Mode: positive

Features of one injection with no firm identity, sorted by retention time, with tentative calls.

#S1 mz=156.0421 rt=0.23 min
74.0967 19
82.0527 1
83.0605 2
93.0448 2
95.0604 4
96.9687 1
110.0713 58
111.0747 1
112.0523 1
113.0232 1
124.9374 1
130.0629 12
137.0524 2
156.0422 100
Reads as inorganic or metal-containing ion. This scan alone may not settle the call. Confidence 0.78.

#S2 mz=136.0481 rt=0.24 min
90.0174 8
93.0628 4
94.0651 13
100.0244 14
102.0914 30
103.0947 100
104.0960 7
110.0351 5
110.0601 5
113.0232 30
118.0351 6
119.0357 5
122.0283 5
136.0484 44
Ion formula probably C4H7N3NaO+. Another ion of the same compound would help confirm this.

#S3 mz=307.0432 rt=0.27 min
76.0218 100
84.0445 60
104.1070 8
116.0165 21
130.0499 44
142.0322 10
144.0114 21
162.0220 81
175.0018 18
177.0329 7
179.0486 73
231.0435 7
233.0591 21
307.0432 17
Precursor loses C5H8O4 to 175.0018. By mass alone: 130.0499 C5H8NO3+, 104.1070 C5H14NO+, 84.0445 C4H6NO+.

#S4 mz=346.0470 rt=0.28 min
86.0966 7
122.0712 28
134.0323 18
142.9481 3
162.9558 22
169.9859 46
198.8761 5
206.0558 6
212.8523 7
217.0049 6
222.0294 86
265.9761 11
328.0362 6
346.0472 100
By mass alone: 122.0712 C6H8N3+, 86.0966 C5H12N+.

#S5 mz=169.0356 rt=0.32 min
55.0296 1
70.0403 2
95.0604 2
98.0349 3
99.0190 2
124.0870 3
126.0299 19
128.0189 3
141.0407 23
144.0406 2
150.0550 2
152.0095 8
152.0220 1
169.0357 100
Likely Uric acid, O=c1[nH]c(=O)c2[nH]c(O)nc2[nH]1 (C5H4N4O3, [M+H]+). Class: Imidazopyrimidines. Confidence 0.83.
Ranked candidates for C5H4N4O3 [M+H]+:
83% Uric acid, O=c1[nH]c(=O)c2[nH]c(O)nc2[nH]1
4% 2,4-dihydro-1H-pyrazolo[4,3-d]pyrimidine-3,5,7-trione, O=c1[nH]c(=O)c2[nH][nH]c(=O)c2[nH]1
13% something else
Fragment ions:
169.0357 = C5H5N4O3+ (precursor)
141.0407 = C4H5N4O2+ (loss of CO)
126.0299 = C4H4N3O2+ (loss of HNCO)
99.0190 = C3H3N2O2+ (loss of C2H2N2O)
98.0349 = C3H4N3O+ (loss of C2HNO2)
55.0296 = C2H3N2+

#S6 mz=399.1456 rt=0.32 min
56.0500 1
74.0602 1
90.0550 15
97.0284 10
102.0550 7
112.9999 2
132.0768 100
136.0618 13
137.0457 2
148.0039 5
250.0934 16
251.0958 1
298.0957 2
C15H23N6O5S+; most likely C15H23N6O5S as [M]+. No structure assigned. Class: 5'-deoxyribonucleosides. Confidence 0.82.
Ranked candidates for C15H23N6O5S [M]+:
30% S-adenosyl-L-methionine, C[S+](CCC(N)C(=O)O)CC1OC(n2cnc3c(N)ncnc32)C(O)C1O
4% C[S+](CCC(N)C(=O)O)C(O)C1OC(n2cnc3c(N)ncnc32)CC1O
66% something else
Fragment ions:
250.0934 = C10H12N5O3+
136.0618 = C5H6N5+
132.0768 = C4H10N3O2+
102.0550 = C4H8NO2+
97.0284 = C5H5O2+
90.0550 = C3H8NO2+

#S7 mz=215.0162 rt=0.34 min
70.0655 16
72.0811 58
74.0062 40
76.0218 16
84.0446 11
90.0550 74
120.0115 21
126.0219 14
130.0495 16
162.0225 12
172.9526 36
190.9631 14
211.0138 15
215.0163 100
Unknown.

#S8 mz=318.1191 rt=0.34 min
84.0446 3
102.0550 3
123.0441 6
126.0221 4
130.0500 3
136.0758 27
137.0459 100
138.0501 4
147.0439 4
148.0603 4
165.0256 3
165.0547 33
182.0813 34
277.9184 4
Ranked ion formulas (unconfirmed): C14H24NO3S2+, score 0.31. By mass alone: 137.0459 C5H5N4O+, 136.0758 C8H10NO+, 123.0441 C7H7O2+.

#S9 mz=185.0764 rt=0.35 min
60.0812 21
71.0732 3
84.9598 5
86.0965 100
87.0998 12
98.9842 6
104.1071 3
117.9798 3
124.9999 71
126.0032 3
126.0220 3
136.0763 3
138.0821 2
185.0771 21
Phosphocholine, C[N+](C)(C)CCOP(=O)([O-])O; C5H15NO4P, [M]+. No standard was run. What was isolated is the M+1 isotope of that ion. Confidence 0.90.

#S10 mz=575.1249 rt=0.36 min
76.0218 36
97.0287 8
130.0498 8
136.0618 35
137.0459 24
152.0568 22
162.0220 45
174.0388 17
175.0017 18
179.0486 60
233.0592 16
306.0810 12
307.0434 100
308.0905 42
By mass alone: 137.0459 C5H5N4O+, 136.0618 C5H6N5+, 130.0498 C5H8NO3+, 97.0287 C5H5O2+.

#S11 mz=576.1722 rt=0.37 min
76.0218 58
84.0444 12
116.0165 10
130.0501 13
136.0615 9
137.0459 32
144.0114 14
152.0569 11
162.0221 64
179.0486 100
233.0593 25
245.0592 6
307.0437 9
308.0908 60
By mass alone: 137.0459 C5H5N4O+, 136.0615 C5H6N5+, 130.0501 C5H8NO3+, 84.0444 C4H6NO+.

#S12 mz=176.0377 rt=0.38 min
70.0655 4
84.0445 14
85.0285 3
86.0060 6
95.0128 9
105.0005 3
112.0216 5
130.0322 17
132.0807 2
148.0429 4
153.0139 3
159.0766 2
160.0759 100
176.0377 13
The ion is C6H10NO3S+. Much of the strong signal is not assigned to this ion.

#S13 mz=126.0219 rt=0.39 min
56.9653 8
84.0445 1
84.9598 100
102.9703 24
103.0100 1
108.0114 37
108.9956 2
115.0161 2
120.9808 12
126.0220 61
Taurine, NCCS(=O)(=O)O; C2H7NO3S, [M+H]+. No standard was run. Much of the strong signal is not assigned to this ion.

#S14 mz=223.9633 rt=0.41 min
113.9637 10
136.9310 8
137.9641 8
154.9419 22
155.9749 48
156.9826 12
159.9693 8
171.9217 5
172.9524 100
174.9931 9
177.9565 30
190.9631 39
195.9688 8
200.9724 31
Reads as inorganic or metal-containing ion. Confidence 0.80.

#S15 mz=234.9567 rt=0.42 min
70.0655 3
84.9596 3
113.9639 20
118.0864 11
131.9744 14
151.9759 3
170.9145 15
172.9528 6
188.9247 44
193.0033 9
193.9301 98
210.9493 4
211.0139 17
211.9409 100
Reads as inorganic or metal-containing ion. Confidence 0.80.
